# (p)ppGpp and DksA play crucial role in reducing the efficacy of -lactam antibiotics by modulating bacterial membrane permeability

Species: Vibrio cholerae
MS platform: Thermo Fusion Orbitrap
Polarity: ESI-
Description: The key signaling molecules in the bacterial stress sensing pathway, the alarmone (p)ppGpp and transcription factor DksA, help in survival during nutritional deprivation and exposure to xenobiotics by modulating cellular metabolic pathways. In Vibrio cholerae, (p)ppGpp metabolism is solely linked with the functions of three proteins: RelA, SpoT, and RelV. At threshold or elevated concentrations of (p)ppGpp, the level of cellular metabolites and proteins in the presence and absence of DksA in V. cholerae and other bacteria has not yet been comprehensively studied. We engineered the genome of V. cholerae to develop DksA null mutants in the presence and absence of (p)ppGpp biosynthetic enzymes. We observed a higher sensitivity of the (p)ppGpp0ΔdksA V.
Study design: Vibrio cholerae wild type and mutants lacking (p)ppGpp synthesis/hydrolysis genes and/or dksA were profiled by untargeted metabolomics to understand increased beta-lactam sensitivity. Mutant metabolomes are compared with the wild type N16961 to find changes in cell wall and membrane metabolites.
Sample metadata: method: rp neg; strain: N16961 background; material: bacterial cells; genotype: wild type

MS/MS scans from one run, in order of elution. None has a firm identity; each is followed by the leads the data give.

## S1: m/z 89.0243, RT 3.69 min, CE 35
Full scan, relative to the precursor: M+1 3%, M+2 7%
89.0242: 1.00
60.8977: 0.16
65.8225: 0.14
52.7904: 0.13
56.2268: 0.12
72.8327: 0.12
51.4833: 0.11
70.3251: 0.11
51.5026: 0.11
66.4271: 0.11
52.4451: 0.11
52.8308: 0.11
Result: Ion formula probably C3H5O3-. Possibly formed in the source. Much of the strong signal is not assigned to this ion.

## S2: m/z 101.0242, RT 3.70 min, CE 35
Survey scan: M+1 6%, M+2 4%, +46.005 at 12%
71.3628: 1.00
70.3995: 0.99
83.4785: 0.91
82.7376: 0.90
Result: Ion formula probably C4H5O3-. Possibly formed in the source. Much of the strong signal is not assigned to this ion.

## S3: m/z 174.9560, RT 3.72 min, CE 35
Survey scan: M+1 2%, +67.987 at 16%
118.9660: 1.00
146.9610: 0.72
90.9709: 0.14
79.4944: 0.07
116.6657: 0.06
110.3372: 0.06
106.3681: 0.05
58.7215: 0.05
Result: Likely calcium adduct ion: CaC3H3O6-.

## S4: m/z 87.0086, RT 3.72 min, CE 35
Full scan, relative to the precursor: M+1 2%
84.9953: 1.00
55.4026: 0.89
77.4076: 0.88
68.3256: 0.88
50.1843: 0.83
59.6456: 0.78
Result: Ion formula probably C3H3O3-. Possibly formed in the source. Much of the strong signal is not assigned to this ion.

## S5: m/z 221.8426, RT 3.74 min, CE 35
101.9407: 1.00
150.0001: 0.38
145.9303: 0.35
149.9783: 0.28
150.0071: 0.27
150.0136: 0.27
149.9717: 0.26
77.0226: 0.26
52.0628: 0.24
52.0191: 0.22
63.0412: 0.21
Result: Likely inorganic or metal-containing ion. This scan alone may not settle the call. The spectrum may be mixed.

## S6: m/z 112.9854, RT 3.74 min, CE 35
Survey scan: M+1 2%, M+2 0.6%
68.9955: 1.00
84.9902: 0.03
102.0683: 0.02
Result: Tentatively Trifluoroacetic acid, O=C(O)C(F)(F)F (C2HF3O2, [M-H]-).
Assigned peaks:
m/z 68.9955 CF3- loss of CO2
Structure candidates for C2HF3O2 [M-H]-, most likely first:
Trifluoroacetic acid, O=C(O)C(F)(F)F (0.51)
not listed (0.49)

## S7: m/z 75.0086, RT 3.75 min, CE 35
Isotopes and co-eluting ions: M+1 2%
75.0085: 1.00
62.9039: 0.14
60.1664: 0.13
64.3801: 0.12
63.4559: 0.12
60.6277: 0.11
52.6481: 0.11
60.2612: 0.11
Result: The ion is C2H3O3-. This scan alone may not settle the call.

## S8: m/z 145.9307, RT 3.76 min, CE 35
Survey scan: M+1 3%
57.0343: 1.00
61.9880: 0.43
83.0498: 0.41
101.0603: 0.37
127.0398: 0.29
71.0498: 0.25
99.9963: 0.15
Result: Likely inorganic or metal-containing ion. This scan alone may not settle the call.

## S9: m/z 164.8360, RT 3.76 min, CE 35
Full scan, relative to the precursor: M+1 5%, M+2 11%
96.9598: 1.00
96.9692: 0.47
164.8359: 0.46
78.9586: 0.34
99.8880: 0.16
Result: Likely inorganic or metal-containing ion.

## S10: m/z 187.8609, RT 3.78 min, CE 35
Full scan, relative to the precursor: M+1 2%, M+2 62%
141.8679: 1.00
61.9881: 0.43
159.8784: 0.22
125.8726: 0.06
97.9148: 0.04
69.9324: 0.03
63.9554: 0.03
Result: Likely inorganic or metal-containing ion. This scan alone may not settle the call.

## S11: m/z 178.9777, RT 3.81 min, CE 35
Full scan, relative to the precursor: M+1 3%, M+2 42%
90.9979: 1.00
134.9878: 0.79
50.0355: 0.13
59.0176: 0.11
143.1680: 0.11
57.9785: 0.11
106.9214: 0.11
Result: Likely inorganic or metal-containing ion. This scan alone may not settle the call.

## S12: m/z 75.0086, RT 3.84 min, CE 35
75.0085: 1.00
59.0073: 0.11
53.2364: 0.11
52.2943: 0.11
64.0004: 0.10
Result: The ion is C2H3O3-. This scan alone may not settle the call.

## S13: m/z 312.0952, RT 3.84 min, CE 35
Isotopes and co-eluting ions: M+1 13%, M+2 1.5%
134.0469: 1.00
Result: Likely Adenosine, Nc1ncnc2c1ncn2C1OC(CO)C(O)C1O (C10H13N5O4, [M+HCOO]-). Likely class: Purine nucleosides.
Assigned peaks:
m/z 134.0469 C5H4N5- deprotonated adenine
Structure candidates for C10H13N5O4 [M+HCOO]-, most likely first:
Adenosine, Nc1ncnc2c1ncn2C1OC(CO)C(O)C1O (0.82)
not listed (0.18)

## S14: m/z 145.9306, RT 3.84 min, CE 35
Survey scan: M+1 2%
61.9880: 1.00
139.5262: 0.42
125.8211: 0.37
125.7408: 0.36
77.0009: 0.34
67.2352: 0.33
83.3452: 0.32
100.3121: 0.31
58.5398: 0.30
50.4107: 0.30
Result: Likely inorganic or metal-containing ion. This scan alone may not settle the call.

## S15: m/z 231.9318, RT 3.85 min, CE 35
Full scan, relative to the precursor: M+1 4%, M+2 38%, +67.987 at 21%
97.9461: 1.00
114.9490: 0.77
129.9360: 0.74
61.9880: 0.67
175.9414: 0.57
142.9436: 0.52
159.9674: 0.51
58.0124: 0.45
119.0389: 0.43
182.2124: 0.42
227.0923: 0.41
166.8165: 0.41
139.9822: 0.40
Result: Likely inorganic or metal-containing ion.

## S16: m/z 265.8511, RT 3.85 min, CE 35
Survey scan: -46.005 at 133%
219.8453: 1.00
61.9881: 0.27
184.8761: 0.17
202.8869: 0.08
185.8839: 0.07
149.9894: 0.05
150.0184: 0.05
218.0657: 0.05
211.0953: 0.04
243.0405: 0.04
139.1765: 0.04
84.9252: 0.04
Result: Likely inorganic or metal-containing ion.

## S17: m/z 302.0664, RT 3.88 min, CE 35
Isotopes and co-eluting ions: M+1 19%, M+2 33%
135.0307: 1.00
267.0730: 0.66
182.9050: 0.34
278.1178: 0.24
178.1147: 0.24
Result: Ion formula probably C10H13ClN5O4-. Much of the strong signal is not assigned to this ion.

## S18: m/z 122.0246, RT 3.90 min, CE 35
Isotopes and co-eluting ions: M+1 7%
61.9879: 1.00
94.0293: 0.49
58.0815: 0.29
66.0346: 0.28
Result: Ion formula probably C6H4NO2-. This scan alone may not settle the call. Much of the strong signal is not assigned to this ion.

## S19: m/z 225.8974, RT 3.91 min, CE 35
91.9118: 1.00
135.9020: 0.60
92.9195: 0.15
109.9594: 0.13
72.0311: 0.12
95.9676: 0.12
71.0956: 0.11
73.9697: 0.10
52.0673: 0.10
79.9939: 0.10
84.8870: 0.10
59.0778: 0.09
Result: Likely inorganic or metal-containing ion.
